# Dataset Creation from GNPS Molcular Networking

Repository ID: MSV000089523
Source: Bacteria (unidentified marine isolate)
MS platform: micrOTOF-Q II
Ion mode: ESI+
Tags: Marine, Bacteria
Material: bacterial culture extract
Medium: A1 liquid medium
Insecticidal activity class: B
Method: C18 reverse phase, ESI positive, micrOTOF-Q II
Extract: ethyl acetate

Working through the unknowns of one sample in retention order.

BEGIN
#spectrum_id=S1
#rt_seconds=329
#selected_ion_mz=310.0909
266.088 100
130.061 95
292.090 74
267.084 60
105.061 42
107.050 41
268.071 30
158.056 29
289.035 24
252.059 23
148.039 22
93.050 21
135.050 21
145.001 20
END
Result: Neutral losses: HNCO to 267.084, C6H10O5 to 148.039.

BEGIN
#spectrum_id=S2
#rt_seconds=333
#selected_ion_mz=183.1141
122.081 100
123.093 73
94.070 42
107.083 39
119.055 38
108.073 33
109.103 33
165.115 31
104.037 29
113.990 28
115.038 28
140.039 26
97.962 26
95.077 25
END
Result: Neutral losses: C2H4O2 to 123.093. By mass alone: 123.093 C7H11N2+.

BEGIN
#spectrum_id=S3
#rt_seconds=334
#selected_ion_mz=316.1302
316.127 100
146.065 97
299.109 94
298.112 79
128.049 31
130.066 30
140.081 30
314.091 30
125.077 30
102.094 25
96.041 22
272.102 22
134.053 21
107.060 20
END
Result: By mass alone: 128.049 C9H6N+.

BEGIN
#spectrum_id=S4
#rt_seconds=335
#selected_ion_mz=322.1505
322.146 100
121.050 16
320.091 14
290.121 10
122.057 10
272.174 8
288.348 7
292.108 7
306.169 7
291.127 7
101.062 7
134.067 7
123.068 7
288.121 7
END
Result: Neutral losses: CH4O to 290.121.

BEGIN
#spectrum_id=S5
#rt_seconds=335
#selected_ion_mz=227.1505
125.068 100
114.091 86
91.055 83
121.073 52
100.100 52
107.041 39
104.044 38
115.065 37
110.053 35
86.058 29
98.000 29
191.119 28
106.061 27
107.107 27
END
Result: By mass alone: 86.058 C4H8NO+.

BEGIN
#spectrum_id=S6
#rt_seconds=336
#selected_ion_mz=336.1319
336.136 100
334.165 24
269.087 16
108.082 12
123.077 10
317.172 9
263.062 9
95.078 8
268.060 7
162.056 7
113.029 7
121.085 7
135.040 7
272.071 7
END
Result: By mass alone: 121.085 C5H13O3+, 108.082 C7H10N+.

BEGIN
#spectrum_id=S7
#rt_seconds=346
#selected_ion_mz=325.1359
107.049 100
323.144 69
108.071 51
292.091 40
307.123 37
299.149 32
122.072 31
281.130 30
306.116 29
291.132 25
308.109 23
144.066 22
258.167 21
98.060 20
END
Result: Neutral losses: NH3 to 308.109, H2O to 307.123.

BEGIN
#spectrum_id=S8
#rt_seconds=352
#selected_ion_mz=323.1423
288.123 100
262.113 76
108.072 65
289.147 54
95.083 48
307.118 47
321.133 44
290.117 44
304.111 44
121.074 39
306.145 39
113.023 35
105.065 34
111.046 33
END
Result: By mass alone: 113.023 C5H5O3+.

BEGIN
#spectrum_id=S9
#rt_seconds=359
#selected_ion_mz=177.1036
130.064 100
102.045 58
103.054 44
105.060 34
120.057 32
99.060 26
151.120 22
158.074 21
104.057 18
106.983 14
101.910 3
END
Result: Formula candidates: C10H13N2O+ 0.39. By mass alone: 103.054 C8H7+.

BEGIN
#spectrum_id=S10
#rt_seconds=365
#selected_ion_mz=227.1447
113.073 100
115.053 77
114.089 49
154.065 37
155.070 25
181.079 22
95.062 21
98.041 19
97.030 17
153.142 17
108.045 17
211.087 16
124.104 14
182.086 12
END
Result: Neutral losses: C2H7N to 182.086, C2H2O3 to 153.142.

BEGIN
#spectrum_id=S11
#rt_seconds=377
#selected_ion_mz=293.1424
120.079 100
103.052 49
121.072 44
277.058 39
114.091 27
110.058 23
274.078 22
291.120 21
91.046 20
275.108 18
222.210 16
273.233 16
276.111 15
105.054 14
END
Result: By mass alone: 105.054 C4H9O3+.

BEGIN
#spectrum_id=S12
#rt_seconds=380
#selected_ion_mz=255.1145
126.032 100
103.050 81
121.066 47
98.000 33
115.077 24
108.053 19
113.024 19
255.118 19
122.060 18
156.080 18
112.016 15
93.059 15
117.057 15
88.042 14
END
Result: Formula candidates: C15H15N2O2+ 0.28.

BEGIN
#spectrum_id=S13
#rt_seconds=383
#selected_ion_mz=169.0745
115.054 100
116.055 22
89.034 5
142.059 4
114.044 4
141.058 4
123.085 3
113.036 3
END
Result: Likely formula C11H8N2 ([M+H]+, ion C11H9N2+). This scan alone may not settle the call.
Assigned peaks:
- 115.054 C9H7+ (loss of C2H2N2)

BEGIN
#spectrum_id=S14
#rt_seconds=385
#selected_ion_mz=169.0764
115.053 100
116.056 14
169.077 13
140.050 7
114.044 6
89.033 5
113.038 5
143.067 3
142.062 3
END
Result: Likely formula C11H8N2 ([M+H]+, ion C11H9N2+).
Possible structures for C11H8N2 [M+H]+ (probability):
- 0.06 Norharman, c1ccc2c(c1)[nH]c1cnccc12
- 0.05 Carboline, c1ccc2c(c1)[nH]c1ncccc12
- 0.89 something else
Assigned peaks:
- 113.038 C9H5+ (loss of C2H4N2)
- 115.053 C9H7+ (loss of C2H2N2)
- 140.050 C10H6N+ (loss of CH3N)
- 169.077 C11H9N2+ precursor

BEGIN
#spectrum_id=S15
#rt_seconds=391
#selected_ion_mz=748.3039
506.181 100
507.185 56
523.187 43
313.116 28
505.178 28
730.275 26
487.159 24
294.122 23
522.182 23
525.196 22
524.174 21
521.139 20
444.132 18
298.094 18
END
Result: Formula candidates: C33H50NO18+ 0.35.

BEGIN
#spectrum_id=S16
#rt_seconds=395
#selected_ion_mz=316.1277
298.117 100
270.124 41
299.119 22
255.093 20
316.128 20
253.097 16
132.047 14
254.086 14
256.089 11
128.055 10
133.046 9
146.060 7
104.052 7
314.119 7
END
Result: Likely formula C16H17N3O4 ([M+H]+, ion C16H18N3O4+). This scan alone may not settle the call.
Possible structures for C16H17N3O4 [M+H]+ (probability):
- 0.15 Asperochramide D, O=C1NC(CC2(O)C(=O)Nc3ccccc32)C(=O)N2CCCC12
- 0.03 O=C1C2CCCN2C(=O)C2(O)CC3(O)c4ccccc4NC3N12 (in silico)
- 0.82 something else
Assigned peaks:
- 146.060 C9H8NO+
- 253.097 C15H13N2O2+ (loss of CH5NO2)
- 270.124 C15H16N3O2+ (loss of CH2O2)
- 298.117 C16H16N3O3+ (loss of H2O)
- 316.128 C16H18N3O4+ precursor

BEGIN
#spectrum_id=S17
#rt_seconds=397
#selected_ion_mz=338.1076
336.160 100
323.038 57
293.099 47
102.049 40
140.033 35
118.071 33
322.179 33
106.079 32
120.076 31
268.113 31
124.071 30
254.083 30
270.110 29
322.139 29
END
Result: Best ion formula, uncertain: C16H17N3NaO4+. This ion alone may not settle the call.

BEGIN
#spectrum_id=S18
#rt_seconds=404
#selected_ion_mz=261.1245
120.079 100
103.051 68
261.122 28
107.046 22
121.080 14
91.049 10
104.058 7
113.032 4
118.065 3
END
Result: Likely formula C14H16N2O3 ([M+H]+, ion C14H17N2O3+).
Assigned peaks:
- 91.049 C2H7N2O2+
- 103.051 C3H7N2O2+
- 107.046 C2H7N2O3+
- 120.079 C8H10N+
- 261.122 C14H17N2O3+ precursor

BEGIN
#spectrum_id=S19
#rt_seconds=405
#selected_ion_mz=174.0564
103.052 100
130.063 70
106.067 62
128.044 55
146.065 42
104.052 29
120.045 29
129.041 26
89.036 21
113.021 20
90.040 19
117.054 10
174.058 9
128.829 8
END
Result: Likely formula C10H7NO2 ([M+H]+, ion C10H8NO2+).

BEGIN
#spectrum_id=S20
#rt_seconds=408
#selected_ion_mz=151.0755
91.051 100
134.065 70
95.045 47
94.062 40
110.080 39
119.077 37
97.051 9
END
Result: Likely formula C9H10O2 ([M+H]+, ion C9H11O2+). Much of the strong signal is not assigned to this ion.

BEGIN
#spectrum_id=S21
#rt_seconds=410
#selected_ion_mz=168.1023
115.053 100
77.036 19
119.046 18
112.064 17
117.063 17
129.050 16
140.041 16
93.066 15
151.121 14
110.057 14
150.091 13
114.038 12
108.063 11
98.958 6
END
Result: The ion is C9H14NO2+. Much of the strong signal is not assigned to this ion.

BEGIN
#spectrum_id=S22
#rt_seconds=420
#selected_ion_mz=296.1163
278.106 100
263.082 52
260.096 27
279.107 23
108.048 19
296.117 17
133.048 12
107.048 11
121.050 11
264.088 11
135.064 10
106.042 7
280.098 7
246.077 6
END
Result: Formula candidates: C11H22NO6S+ 0.26. Neutral losses: H2O to 278.106, 2 H2O to 260.096.

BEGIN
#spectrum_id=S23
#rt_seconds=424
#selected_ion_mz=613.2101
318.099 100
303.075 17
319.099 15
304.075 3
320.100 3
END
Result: Formula candidates: C23H37N2O17+ 0.10.

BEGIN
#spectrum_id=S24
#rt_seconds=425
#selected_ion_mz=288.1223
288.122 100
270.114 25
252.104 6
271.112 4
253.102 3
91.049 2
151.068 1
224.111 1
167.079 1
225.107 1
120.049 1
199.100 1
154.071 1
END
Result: Best ion formula, uncertain: C16H18NO4+.
Possible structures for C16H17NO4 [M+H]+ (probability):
- 0.08 Hamayne, OC1C=CC23c4cc5c(cc4CN(CC2O)C3C1)OCO5
- 0.04 Noroxymorphone, O=C1CCC2(O)C3Cc4ccc(O)c5c4C2(CCN3)C1O5
- 0.04 Lycorine, OC1C=C2CCN3Cc4cc5c(cc4C(C1O)C23)OCO5
- 0.84 something else
Assigned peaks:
- 270.114 C16H16NO3+ (loss of H2O)
- 288.122 C16H18NO4+ precursor

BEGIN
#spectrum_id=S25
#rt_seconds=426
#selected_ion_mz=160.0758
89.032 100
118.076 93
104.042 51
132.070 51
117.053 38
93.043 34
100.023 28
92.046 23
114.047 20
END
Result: Best ion formula, uncertain: C10H10NO+. Much of the strong signal is not assigned to this ion.

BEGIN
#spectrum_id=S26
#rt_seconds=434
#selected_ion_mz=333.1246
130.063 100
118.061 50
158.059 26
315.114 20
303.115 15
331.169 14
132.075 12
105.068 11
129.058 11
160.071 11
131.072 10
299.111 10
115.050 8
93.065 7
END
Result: Formula candidates: C17H18FN2O4+ 0.71. If right, neutral C17H17FN2O4, [M+H]+. Under C17H18FN2O4+: fragments: 315.114 C17H16FN2O3+, 303.115 C16H16FN2O3+, 130.063 C9H8N+, 115.050 C4H7N2O2+, 105.068 C8H9+, 93.065 C2H9N2O2+. Neutral losses: H2O to 315.114, CH2O to 303.115.

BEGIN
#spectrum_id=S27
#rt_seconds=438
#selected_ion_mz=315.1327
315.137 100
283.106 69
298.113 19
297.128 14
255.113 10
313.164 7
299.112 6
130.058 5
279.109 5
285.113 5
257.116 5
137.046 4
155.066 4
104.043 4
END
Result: Formula candidates: C17H19N2O4+ 0.20. Neutral losses: CH4O to 283.106.

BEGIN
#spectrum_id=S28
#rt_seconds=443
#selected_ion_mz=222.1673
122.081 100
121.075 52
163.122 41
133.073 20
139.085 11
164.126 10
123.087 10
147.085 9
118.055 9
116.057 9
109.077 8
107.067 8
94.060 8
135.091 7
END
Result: Not annotated.

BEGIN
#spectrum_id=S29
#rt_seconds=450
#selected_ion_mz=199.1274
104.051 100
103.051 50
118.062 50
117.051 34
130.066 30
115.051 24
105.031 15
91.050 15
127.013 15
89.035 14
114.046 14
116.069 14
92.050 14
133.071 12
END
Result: No annotation.
